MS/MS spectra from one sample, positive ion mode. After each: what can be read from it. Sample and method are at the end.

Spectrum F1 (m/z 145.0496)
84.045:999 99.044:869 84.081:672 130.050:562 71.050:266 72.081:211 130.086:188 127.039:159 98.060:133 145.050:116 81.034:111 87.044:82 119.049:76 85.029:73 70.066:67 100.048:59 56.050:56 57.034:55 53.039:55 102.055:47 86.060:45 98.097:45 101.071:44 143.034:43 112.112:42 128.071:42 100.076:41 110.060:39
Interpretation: Mass differences fit H2O to 127.039, CH2O2 to 99.044, CH2O2 + H2O to 81.034, C2H2O3 to 71.050. Fragments with one fitting formula: 99.044 C5H7O2+, 84.045 C4H6NO+, 71.050 C4H7O+. RT 26 s.

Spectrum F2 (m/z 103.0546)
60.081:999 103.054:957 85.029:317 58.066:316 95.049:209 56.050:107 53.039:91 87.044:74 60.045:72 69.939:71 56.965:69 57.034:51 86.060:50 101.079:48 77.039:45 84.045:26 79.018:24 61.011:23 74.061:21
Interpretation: Tentative composition C8H7+. Possibly formed in the source. Some main peaks are unassigned, so the spectrum may be mixed. RT 33 s.

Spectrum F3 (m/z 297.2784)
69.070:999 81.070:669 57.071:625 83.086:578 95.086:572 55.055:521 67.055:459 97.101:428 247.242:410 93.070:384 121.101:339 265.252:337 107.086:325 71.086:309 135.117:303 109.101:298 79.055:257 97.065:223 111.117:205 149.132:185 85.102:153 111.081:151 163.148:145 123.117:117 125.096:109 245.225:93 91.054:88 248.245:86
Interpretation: Main product ions: 81.070 C6H9+, 69.070 C5H9+, 57.071 C4H9+. Tentatively the lipid FA 18:1 methyl ester (C19H36O2, [M+H]+). Estimated probability 0.64. RT 2 s.

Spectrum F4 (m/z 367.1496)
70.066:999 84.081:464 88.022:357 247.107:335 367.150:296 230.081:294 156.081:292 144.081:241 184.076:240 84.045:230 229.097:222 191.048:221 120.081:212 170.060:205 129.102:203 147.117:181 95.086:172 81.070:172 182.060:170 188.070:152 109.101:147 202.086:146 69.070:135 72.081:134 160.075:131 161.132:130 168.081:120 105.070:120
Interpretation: Tentative composition C17H23N2O7+. This scan alone may not settle the call. Estimated probability 0.80. RT 40 s.

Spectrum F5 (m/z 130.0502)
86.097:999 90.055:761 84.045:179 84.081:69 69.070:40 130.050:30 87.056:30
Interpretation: Mass differences fit CH2O2 to 84.045. Ion formula C5H8NO3+; adduct and structure open. Some main peaks are unassigned, so the spectrum may be mixed. RT 22 s.

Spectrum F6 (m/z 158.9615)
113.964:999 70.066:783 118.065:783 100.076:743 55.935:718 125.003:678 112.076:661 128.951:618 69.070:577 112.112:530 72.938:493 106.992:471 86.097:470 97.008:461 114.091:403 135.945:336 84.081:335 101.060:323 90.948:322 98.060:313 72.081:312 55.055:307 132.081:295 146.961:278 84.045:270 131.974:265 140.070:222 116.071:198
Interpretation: Likely iron adduct ion: FeC3H5NO3+. Estimated probability 0.95. RT 38 s.

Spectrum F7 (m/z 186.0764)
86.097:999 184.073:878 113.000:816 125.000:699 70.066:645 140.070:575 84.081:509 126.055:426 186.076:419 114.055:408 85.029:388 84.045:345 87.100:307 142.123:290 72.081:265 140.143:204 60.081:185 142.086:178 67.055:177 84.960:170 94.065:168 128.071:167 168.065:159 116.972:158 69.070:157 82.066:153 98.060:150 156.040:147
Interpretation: Mass differences fit CO2 to 142.086, CH2O2 to 140.070, C2H4O2 to 126.055. Fragments with one fitting formula: 114.055 C5H8NO2+, 84.081 C5H10N+, 70.066 C4H8N+. RT 29 s.

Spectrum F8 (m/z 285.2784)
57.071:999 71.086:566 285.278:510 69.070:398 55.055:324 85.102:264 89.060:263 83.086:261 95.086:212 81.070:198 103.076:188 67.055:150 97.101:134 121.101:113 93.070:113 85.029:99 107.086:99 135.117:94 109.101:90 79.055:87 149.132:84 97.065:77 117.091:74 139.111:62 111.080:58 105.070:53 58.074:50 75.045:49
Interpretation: [M+H]+ of C18H36O2; a weak lead is stearic acid, CCCCCCCCCCCCCCCCCC(=O)O or something close to it. Likely class: Fatty Acyls. Estimated probability 0.51. RT 2 s.
Ranked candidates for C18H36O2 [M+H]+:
- stearic acid, CCCCCCCCCCCCCCCCCC(=O)O 0.51
- ethyl hexadecanoate, CCCCCCCCCCCCCCCC(=O)OCC 0.06
- not listed 0.43

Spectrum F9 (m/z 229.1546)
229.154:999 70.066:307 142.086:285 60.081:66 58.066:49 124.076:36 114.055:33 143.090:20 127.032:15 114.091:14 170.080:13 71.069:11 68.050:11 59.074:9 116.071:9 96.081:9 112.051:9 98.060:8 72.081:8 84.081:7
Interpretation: [M]+ of C11H21N2O3; best candidate, uncertain: Tmap, CC(C(=O)N1CCCC1C(=O)[O-])[N+](C)(C)C. Likely class: Carboxylic acids and derivatives. Estimated probability 0.70. RT 27 s.
Ranked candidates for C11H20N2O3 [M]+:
- Tmap, CC(C(=O)N1CCCC1C(=O)[O-])[N+](C)(C)C 0.70
- not listed 0.30

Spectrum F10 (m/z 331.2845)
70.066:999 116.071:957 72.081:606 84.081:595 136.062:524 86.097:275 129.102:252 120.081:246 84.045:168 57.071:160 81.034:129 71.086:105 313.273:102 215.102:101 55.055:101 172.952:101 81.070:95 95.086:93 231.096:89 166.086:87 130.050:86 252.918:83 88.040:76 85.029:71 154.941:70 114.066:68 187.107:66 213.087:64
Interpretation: Fragments with one fitting formula: 116.071 C5H10NO2+, 72.081 C4H10N+, 70.066 C4H8N+. RT 36 s.

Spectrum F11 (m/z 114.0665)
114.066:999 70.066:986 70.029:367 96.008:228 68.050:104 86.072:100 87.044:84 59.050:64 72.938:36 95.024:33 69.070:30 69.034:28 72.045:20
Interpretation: Mass differences fit CO to 86.072. Fragment formulas: 86.072 C3H8N3+, 70.029 C3H4NO+. Ion C4H8N3O+, likely [M+H]+ of C4H7N3O; structure open. RT 38 s.

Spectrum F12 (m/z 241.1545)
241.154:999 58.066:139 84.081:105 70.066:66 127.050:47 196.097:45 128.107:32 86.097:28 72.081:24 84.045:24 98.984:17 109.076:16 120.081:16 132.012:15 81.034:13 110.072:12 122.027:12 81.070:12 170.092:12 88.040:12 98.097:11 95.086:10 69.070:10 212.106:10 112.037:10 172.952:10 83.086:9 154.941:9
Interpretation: Mass differences fit C2H7N to 196.097. Peaks explained: 84.081 C5H10N+, 58.066 C3H8N+. Tentative composition C12H21N2O3+. Estimated probability 0.57. RT 34 s.

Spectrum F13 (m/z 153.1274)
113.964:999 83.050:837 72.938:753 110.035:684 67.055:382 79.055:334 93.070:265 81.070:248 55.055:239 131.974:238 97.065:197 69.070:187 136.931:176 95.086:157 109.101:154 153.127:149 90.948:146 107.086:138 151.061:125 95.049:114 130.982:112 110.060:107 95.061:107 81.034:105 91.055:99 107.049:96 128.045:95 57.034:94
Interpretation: Mass differences fit C2H6O to 107.086, C4H8 to 97.065. Ion C10H17O+, likely [M+H]+ of C10H16O; structure open. RT 14 s.

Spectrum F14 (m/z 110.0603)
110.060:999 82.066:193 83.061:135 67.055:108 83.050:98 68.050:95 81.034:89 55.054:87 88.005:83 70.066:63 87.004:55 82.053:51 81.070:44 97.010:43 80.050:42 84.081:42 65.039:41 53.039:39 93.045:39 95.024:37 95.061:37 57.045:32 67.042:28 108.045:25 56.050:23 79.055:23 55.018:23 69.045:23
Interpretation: Mass differences fit HCN to 83.050, CO to 82.066, C2H2O to 68.050, HNCO to 67.055. Assigned ions: 83.050 C5H7O+, 82.066 C5H8N+, 81.034 C5H5O+, 68.050 C4H6N+, 67.055 C5H7+, 55.054 C4H7+. Tentative composition C6H8NO+. Estimated probability 0.74. RT 32 s.

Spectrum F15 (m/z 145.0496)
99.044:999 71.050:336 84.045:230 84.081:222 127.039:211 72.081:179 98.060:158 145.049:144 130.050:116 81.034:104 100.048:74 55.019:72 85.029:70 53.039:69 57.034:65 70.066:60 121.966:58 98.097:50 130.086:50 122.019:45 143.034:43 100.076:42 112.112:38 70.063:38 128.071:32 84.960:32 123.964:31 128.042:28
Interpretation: Mass differences fit H2O to 127.039, CH2O2 to 99.044, CH2O2 + H2O to 81.034, C2H2O3 to 71.050. Fragments with one fitting formula: 99.044 C5H7O2+, 84.045 C4H6NO+, 71.050 C4H7O+. RT 37 s.

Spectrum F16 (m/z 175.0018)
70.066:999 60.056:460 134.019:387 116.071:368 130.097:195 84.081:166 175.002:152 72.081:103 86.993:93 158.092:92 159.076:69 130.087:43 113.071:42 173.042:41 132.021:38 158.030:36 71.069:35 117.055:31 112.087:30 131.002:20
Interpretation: No confident match or formula. RT 17 s.

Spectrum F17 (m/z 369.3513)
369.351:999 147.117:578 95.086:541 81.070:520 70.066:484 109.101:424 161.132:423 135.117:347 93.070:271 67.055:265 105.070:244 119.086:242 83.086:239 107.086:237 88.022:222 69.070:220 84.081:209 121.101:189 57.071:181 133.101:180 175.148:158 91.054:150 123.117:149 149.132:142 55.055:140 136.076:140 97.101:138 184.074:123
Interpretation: Fragments with one fitting formula: 147.117 C11H15+, 95.086 C7H11+, 81.070 C6H9+. RT 35 s.

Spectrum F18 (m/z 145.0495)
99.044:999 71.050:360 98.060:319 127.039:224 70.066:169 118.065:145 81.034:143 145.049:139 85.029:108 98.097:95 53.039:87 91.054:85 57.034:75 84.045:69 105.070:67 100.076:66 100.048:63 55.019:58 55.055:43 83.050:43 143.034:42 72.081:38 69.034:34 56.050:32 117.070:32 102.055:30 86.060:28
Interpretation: Mass differences fit H2O to 127.039, CH2O2 to 99.044, CH2O2 + H2O to 81.034, C2H2O3 to 71.050. Fragments with one fitting formula: 99.044 C5H7O2+, 81.034 C5H5O+, 71.050 C4H7O+. RT 1 s.

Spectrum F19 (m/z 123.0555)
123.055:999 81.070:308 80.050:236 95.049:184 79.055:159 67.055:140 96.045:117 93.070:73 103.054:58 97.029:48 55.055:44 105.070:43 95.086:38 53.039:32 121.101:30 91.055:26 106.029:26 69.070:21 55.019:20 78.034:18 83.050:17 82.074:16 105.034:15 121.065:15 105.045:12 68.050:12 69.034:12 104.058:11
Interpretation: Mass differences fit HCN to 96.045, HNCO to 80.050. Fragment formulas: 96.045 C5H6NO+, 80.050 C5H6N+, 67.055 C5H7+. Ion formula C6H7N2O+; adduct and structure open. RT 13 s.

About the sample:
Organism or sample type: Mus musculus
Acquired on: Q Exactive Plus
Preparation in this study: Tissue homogenised in water, extracted with 50% methanol then 3:1 dichloromethane:methanol, pooled; Kinetex C8 UHPLC, Q Exactive Plus, positive mode data-dependent MS/MS.
Time: 17 days after infection
Material: oesophagus
Strain: C3H/HeJ
Treatment: infected, vehicle (water)
Health: acute Chagas disease
Method: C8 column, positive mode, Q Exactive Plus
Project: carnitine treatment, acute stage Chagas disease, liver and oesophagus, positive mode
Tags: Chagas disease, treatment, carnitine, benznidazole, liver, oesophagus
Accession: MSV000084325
